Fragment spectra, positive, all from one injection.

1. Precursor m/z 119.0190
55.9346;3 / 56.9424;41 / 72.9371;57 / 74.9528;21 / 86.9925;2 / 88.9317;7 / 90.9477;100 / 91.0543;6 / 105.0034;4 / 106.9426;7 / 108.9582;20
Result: Reads as inorganic or metal-containing ion. Retention 1 s.

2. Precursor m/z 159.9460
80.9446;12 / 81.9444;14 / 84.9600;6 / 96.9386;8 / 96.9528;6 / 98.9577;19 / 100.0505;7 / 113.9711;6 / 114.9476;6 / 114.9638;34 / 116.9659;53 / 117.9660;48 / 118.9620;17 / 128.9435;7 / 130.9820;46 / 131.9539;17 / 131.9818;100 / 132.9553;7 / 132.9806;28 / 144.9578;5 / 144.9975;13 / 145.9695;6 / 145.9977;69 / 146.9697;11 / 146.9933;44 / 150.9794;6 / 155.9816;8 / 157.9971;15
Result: Reads as inorganic or metal-containing ion. Retention 2 s.

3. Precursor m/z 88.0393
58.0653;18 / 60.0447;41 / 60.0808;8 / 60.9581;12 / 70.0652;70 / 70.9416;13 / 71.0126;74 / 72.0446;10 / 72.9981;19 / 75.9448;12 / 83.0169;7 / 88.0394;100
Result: Ion C3H6NO2+, likely [M+H]+ of C3H5NO2; structure open. Retention 9 s.

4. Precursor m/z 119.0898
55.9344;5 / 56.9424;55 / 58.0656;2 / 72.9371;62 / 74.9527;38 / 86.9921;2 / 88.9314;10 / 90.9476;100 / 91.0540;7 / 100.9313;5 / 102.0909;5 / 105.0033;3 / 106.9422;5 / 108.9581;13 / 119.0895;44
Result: Not annotated. Retention 24 s.

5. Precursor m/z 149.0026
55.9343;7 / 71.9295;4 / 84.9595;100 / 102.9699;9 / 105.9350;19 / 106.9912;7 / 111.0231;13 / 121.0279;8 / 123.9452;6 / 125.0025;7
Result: Reads as calcium adduct ion (CaC5H5N2O+). Retention 24 s.

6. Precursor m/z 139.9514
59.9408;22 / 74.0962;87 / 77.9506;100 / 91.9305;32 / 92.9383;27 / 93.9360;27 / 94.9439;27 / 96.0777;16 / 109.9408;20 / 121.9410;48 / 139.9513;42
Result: Reads as inorganic or metal-containing ion. Retention 29 s.

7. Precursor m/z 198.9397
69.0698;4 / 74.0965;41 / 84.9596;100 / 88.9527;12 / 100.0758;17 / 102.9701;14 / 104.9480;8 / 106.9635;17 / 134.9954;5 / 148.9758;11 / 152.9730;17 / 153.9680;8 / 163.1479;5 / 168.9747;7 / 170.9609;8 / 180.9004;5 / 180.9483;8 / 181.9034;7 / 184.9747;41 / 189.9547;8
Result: Reads as inorganic or metal-containing ion. Retention 31 s.

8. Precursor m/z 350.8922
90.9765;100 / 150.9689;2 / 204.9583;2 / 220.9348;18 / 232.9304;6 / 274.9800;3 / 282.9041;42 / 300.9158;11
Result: Reads as inorganic or metal-containing ion. Retention 32 s.

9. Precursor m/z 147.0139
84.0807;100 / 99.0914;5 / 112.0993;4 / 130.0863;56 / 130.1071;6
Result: No confident match or formula. Retention 33 s.

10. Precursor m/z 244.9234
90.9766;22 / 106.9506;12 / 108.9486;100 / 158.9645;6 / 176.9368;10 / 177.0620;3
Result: Reads as inorganic or metal-containing ion. Retention 33 s.

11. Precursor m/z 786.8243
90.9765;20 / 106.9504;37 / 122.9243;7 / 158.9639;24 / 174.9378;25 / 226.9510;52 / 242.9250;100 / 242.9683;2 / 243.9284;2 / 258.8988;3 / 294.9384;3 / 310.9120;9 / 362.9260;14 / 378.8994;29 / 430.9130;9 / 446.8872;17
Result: Reads as salt cluster ion (C11H7O18F6Na9K+). Retention 33 s.

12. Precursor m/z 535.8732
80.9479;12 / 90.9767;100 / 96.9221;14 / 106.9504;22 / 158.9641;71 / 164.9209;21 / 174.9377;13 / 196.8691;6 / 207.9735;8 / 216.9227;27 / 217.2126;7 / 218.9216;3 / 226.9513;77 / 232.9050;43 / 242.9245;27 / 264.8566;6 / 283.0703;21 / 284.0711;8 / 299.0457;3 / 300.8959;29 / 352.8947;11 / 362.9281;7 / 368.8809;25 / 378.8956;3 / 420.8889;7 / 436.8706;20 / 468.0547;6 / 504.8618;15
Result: Reads as inorganic or metal-containing ion. Retention 34 s.

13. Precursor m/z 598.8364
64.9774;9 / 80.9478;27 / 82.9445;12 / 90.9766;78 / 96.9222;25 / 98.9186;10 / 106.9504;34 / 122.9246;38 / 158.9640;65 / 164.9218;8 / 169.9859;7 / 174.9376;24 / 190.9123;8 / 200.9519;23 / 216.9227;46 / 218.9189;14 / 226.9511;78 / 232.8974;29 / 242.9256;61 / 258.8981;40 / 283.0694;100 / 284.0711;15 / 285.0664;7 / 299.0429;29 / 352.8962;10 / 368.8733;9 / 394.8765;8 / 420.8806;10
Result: Reads as inorganic or metal-containing ion. Retention 34 s.

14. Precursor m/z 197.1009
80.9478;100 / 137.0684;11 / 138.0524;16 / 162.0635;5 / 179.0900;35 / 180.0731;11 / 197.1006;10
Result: Composition C6H14N4NaO2+; not identified further. Some main peaks are unassigned, so the spectrum may be mixed. Retention 34 s.

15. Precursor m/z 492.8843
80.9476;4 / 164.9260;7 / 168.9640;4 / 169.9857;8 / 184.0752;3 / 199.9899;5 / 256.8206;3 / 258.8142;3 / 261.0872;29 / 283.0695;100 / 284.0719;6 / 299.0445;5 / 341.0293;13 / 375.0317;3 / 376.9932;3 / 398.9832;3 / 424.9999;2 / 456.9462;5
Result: Reads as inorganic or metal-containing ion. A better scan would help confirm this. Retention 35 s.

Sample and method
Species: Mus musculus
MS platform: Q Exactive HF
Material: pancreatic islets
Project: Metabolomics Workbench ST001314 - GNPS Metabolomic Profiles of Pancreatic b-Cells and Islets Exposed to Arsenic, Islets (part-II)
